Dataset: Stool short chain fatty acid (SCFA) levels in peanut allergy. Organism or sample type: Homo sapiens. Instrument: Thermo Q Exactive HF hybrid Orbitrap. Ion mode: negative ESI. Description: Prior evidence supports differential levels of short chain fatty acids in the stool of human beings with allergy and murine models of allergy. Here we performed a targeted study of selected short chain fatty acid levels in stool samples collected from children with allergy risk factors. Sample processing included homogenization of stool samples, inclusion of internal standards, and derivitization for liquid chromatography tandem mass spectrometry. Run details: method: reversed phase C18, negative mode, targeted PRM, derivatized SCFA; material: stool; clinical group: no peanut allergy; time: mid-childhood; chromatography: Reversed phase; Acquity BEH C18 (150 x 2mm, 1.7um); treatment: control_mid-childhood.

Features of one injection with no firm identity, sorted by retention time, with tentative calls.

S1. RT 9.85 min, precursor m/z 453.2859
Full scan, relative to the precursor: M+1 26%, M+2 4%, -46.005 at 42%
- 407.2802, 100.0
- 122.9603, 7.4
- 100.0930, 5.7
Best ion formula, uncertain: C25H41O7-.

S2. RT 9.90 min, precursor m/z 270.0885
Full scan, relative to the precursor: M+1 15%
- 270.0883, 100.0 "precursor"
- 227.0825, 17.2 "C13H11N2O2- loss of HNCO"
- 178.0250, 28.7 "C7H4N3O3- (piece *C(=O)NNc1ccc([N+](=O)[O-])cc1)"
- 152.0455, 30.9 "C6H6N3O2- (piece *NNc1ccc([N+](=O)[O-])cc1)"
- 150.0188, 19.4 "C7H4NO3-"
- 137.0346, 24.8
- 133.0528, 2.2
- 132.0442, 7.6 "C8H6NO- (piece *NC(=O)Cc1ccccc1)"
- 122.0236, 28.6 "C6H4NO2- (piece *c1ccc([N+](=O)[O-])cc1)"
- 120.0211, 1.9
- 117.0331, 4.6
- 108.0197, 2.5 "C4H2N3O-"
- 92.0252, 5.2 "C4H2N3-"
Likely N'-(4-nitrophenyl)-2-phenylacetohydrazide, O=C(Cc1ccccc1)NNc1ccc([N+](=O)[O-])cc1 (C14H13N3O3, [M-H]-).
Possible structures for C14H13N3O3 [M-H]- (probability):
  N'-(4-nitrophenyl)-2-phenylacetohydrazide, O=C(Cc1ccccc1)NNc1ccc([N+](=O)[O-])cc1: 0.74
  none of these: 0.26

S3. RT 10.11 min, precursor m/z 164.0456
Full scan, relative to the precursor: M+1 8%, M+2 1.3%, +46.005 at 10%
- 164.0455, 36.3 "precursor"
- 146.0349, 100.0 "C7H4N3O- loss of H2O"
- 137.0345, 30.8
- 136.0268, 6.1
- 133.0393, 10.5
- 132.0319, 4.0
- 122.0237, 11.3 "C6H4NO2- loss of CH2N2"
- 119.0237, 8.0
- 118.0399, 2.1
- 116.0368, 18.6
- 107.0363, 3.9
- 92.0366, 3.2
- 92.0257, 2.4
- 91.0291, 2.9
Best ion formula, uncertain: C7H6N3O2-. Class: Benzene and substituted derivatives.
